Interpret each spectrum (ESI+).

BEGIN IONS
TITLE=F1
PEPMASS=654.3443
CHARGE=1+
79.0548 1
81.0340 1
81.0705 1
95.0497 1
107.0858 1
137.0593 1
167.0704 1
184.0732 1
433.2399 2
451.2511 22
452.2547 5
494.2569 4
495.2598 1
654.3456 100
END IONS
Low-mass fragments fit 95.0497 C6H7O+, 81.0340 C5H5O+, 79.0548 C6H7+. Retention time: 229 s.

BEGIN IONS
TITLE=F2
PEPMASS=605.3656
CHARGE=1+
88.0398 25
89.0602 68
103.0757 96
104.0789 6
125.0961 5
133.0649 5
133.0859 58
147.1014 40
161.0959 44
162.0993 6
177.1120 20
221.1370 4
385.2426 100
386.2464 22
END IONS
Low-mass fragments fit 103.0757 C5H11O2+, 89.0602 C4H9O2+, 88.0398 C3H6NO2+. Commonly read as 89.0602 (polyethylene glycol unit), though other structures fit. Retention time: 226 s.

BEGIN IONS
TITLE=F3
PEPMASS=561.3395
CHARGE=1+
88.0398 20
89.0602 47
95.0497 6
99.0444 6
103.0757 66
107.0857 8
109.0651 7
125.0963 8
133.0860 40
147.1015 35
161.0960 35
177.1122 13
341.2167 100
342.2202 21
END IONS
Formula candidates: C27H49N2O10+ (score 0.09, explains 94%). Low-mass fragments fit 109.0651 C7H9O+, 107.0857 C8H11+, 103.0757 C5H11O2+, 99.0444 C5H7O2+, 95.0497 C6H7O+, 89.0602 C4H9O2+, 88.0398 C3H6NO2+. Commonly read as 89.0602 (polyethylene glycol unit), though other structures fit. Retention time: 224 s.

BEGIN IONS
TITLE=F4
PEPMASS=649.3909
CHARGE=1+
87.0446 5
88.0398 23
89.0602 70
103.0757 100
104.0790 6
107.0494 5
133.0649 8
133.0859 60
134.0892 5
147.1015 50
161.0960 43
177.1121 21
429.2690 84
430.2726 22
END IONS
Low-mass fragments fit 107.0494 C7H7O+, 103.0757 C5H11O2+, 89.0602 C4H9O2+, 88.0398 C3H6NO2+, 87.0446 C4H7O2+. Commonly read as 89.0602 (polyethylene glycol unit), though other structures fit. Retention time: 227 s.

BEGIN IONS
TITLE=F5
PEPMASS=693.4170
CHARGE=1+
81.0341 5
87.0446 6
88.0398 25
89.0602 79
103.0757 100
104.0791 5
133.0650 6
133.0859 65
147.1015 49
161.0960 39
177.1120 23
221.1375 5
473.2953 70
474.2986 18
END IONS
Formula candidates: C33H61N2O13+ (score 0.11, explains 88%). Low-mass fragments fit 103.0757 C5H11O2+, 89.0602 C4H9O2+, 88.0398 C3H6NO2+, 87.0446 C4H7O2+, 81.0341 C5H5O+. Commonly read as 89.0602 (polyethylene glycol unit), though other structures fit. Retention time: 229 s.

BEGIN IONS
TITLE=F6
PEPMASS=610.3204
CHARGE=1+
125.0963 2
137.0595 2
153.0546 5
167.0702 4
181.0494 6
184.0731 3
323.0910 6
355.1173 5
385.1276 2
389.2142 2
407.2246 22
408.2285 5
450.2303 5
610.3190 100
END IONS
Not annotated. Retention time: 227 s.

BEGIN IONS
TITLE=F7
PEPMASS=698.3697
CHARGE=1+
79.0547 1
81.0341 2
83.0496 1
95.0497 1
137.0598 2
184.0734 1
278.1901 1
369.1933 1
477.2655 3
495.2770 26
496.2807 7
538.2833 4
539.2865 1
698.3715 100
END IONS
Formula candidates: C33H57NNaO13+ (score 0.11, explains 100%). Low-mass fragments fit 81.0341 C5H5O+. Retention time: 229 s.

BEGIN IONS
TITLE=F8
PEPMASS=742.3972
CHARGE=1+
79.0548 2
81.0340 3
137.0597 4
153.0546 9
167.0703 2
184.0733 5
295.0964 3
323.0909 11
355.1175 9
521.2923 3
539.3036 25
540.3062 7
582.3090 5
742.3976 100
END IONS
Low-mass fragments fit 81.0340 C5H5O+, 79.0548 C6H7+. Retention time: 230 s.

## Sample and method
Species: Homo sapiens
MS platform: Q Exactive
Study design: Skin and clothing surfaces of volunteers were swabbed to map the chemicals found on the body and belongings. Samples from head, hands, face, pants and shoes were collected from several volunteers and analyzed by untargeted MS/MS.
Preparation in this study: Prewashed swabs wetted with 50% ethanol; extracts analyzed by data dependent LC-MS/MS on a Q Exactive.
Sample: extract: 50% ethanol swab; material: skin and surface swab
Study: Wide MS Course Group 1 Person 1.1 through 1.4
